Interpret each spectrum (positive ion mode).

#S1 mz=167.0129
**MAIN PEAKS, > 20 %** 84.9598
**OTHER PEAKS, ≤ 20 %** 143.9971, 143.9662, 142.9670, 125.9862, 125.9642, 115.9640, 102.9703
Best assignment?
Likely inorganic or metal-containing ion. RT 324 s.

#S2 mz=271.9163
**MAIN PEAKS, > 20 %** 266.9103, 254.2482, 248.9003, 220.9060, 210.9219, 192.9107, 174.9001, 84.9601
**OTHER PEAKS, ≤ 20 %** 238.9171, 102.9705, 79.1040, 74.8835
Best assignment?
Likely inorganic or metal-containing ion. RT 327 s.

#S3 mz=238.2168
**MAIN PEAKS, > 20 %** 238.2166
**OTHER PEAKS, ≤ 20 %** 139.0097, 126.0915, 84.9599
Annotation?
Tentative composition C15H28NO+. A better scan would help confirm this. RT 327 s.

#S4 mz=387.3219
**MAIN PEAKS, > 20 %** 115.0868 [C5H11N2O+], 70.0655 [C4H8N+]
**OTHER PEAKS, ≤ 20 %** 356.9153, 351.3009 [C21H39N2O2+ (2 H2O lost)], 245.0490, 198.0792, 116.0709 [C5H10NO2+], 81.8840
Best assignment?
Tentatively 3-hydroxyhexadecanoyl ornithine, CCCCCCCCCCCCCC(O)CC(=O)NC(CCCN)C(=O)O or a related isomer (C21H42N2O4, [M+H]+). Likely class: Carboxylic acids and derivatives. RT 328 s.
Ranked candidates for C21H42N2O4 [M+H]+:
3-hydroxyhexadecanoyl ornithine, CCCCCCCCCCCCCC(O)CC(=O)NC(CCCN)C(=O)O (0.56)
other (0.44)

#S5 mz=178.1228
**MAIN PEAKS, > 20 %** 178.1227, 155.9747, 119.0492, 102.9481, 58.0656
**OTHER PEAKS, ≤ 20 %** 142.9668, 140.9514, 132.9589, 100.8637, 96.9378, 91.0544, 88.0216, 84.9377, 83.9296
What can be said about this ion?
The ion is C11H16NO+. RT 330 s.

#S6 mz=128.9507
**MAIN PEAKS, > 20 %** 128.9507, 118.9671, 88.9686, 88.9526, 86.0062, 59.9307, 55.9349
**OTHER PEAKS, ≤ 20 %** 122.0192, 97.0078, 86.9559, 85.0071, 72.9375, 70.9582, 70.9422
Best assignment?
Likely inorganic or metal-containing ion. RT 332 s.

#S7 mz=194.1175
**MAIN PEAKS, > 20 %** 194.1176 [C11H16NO2+ precursor], 135.0441 [C8H7O2+ (C3H9N lost)]
**OTHER PEAKS, ≤ 20 %** 167.0705, 112.9668, 111.9686, 107.0492 [C7H7O+ (C4H9NO lost)], 95.0492 [C6H7O+ (C5H9NO lost)], 71.9522, 58.0656 [C3H8N+]
What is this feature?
[M]+ of C11H16NO2; best candidate, uncertain: (4-carboxyphenyl)methyl-trimethylazanium, C[N+](C)(C)Cc1ccc(C(=O)O)cc1. RT 335 s.
Ranked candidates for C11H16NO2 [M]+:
(4-carboxyphenyl)methyl-trimethylazanium, C[N+](C)(C)Cc1ccc(C(=O)O)cc1 (0.57)
(3-carboxyphenyl)methyl-trimethylazanium, C[N+](C)(C)Cc1cccc(C(=O)O)c1 (0.06)
other (0.37)

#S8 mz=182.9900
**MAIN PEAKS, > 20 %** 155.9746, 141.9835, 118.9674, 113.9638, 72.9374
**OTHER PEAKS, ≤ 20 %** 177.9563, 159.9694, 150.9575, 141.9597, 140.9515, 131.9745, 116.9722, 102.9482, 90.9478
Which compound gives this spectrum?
Likely inorganic or metal-containing ion. RT 338 s.

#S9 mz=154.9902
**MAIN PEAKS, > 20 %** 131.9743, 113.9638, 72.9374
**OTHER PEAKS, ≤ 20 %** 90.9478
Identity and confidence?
Likely inorganic or metal-containing ion. RT 341 s.

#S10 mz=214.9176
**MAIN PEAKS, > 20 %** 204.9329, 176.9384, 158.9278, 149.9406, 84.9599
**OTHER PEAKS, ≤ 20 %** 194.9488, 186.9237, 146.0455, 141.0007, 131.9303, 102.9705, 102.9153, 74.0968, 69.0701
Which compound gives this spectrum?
Likely inorganic or metal-containing ion. RT 341 s.

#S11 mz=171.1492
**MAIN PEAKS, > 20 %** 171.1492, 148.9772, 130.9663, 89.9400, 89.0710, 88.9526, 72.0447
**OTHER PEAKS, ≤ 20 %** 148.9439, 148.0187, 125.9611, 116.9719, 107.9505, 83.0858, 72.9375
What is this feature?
Tentative composition C9H19N2O+. RT 342 s.

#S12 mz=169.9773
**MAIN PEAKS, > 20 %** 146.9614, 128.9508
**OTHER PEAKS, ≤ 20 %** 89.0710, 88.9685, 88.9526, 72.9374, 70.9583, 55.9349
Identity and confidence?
Likely inorganic or metal-containing ion. RT 342 s.

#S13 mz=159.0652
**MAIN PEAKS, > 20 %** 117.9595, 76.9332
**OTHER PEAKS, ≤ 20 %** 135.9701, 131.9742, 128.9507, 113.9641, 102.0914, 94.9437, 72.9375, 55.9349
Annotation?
Likely inorganic or metal-containing ion. RT 342 s.

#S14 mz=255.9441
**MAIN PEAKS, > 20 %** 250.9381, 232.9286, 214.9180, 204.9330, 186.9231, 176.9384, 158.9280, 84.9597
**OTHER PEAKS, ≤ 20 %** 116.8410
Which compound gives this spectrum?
Likely inorganic or metal-containing ion. RT 344 s.

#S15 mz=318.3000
**MAIN PEAKS, > 20 %** 318.3001 [C18H40NO3+ precursor], 270.2796 [C17H36NO+ (CH4O2 lost)]
**OTHER PEAKS, ≤ 20 %** 243.9884, 206.9295, 122.0809 [C4H12NO3+], 118.0865 [C5H12NO2+], 88.0757 [C4H10NO+], 74.0603 [C3H8NO+], 57.0705 [C4H9+], 56.0498 [C3H6N+]
Best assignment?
Tentatively N,N-bis(2-hydroxyethyl)tetradecan-1-amine oxide, CCCCCCCCCCCCCC[N+]([O-])(CCO)CCO or a related isomer (C18H39NO3, [M+H]+). Likely class: Organonitrogen compounds. RT 344 s.
Ranked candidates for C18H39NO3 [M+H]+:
N,N-bis(2-hydroxyethyl)tetradecan-1-amine oxide, CCCCCCCCCCCCCC[N+]([O-])(CCO)CCO (0.67)
other (0.33)

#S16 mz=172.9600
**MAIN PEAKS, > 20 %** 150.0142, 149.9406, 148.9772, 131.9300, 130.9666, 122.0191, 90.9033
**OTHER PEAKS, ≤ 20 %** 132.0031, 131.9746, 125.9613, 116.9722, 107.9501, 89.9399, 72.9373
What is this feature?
Likely inorganic or metal-containing ion. RT 344 s.

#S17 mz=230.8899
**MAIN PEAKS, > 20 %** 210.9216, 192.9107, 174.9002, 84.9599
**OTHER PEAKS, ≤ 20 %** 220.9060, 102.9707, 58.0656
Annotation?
Likely inorganic or metal-containing ion. RT 345 s.

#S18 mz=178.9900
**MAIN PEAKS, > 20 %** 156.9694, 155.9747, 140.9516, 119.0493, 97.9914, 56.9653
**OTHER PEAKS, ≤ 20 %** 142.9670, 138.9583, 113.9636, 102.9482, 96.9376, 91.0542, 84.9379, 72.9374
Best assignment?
Likely inorganic or metal-containing ion. RT 346 s.

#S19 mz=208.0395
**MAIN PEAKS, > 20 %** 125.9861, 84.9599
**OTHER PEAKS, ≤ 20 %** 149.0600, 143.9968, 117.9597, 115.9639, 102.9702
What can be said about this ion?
Probably not a sample metabolite as such: calcium adduct ion, CaC7H10N3O2+. RT 349 s.

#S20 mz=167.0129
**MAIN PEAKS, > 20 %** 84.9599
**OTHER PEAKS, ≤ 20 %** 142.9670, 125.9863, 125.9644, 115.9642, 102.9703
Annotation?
Likely inorganic or metal-containing ion. RT 355 s.

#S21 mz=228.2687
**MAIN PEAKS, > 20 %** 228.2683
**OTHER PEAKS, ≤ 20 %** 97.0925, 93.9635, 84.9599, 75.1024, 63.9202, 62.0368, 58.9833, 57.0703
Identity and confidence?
Tentative composition C15H34N+. RT 357 s.

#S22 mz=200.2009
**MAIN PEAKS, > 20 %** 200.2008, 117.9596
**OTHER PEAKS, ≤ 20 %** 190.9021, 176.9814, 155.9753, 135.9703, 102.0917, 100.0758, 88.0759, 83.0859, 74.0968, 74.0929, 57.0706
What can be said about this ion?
C12H26NO+; most likely C12H25NO as [M+H]+. No structure assigned. RT 357 s.

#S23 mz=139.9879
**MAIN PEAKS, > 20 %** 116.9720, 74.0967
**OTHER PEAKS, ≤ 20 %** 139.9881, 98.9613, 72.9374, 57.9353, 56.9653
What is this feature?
Likely inorganic or metal-containing ion. A better scan would help confirm this. RT 358 s.

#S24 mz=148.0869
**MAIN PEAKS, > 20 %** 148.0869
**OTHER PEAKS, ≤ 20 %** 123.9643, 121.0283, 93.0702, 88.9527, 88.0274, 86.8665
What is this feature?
Tentative composition C8H10N3+. A better scan would help confirm this. RT 359 s.

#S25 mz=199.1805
**MAIN PEAKS, > 20 %** 199.1806 [C11H23N2O+ precursor], 117.9598, 100.0759 [C5H10NO+ (C6H13N lost)], 74.0968 [C4H12N+]
**OTHER PEAKS, ≤ 20 %** 193.7967, 158.1534 [C9H20NO+ (C2H3N lost)], 135.9703, 115.9647, 84.9599, 76.9333
What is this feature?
C11H23N2O+; most likely C11H22N2O as [M+H]+. No structure assigned. Likely class: Organic carbonic acids and derivatives. RT 362 s.
Ranked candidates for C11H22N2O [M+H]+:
3-cyclohexyl-1,1-diethylurea, CCN(CC)C(=O)NC1CCCCC1 (0.49)
other (0.51)

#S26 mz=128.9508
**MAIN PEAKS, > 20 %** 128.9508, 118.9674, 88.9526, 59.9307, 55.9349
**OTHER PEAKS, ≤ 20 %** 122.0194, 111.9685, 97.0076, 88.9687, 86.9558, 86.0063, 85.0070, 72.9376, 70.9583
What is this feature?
Likely inorganic or metal-containing ion. RT 363 s.

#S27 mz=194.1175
**MAIN PEAKS, > 20 %** 194.1175 [C11H16NO2+ precursor], 135.0440 [C8H7O2+ (C3H9N lost)]
**OTHER PEAKS, ≤ 20 %** 139.1116 [C9H15O+ (C2HNO lost)], 112.9783, 112.9668, 111.9684, 107.0491 [C7H7O+ (C4H9NO lost)], 71.9522, 58.0656 [C3H8N+], 57.0703 [C4H9+]
Which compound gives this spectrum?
C11H16NO2+; most likely C11H16NO2 as [M]+. No structure assigned. RT 365 s.
Ranked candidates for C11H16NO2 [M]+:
(4-carboxyphenyl)methyl-trimethylazanium, C[N+](C)(C)Cc1ccc(C(=O)O)cc1 (0.48)
(3-carboxyphenyl)methyl-trimethylazanium, C[N+](C)(C)Cc1cccc(C(=O)O)c1 (0.03)
other (0.49)

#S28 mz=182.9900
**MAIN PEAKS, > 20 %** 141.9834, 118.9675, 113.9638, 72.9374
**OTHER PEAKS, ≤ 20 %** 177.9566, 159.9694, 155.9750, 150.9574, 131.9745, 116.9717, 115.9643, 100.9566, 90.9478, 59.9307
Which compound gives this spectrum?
Likely inorganic or metal-containing ion. RT 368 s.

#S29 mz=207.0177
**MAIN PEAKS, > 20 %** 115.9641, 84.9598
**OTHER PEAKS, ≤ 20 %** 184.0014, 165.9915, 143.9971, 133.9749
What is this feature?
Likely inorganic or metal-containing ion. RT 371 s.

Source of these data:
MS platform: Q Exactive
Study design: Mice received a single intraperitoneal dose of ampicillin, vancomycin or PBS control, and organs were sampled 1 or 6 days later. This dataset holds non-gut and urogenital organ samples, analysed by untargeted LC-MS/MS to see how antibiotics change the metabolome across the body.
Run type: blank
Title: ABX 3D Mouse Plates 22-28
MassIVE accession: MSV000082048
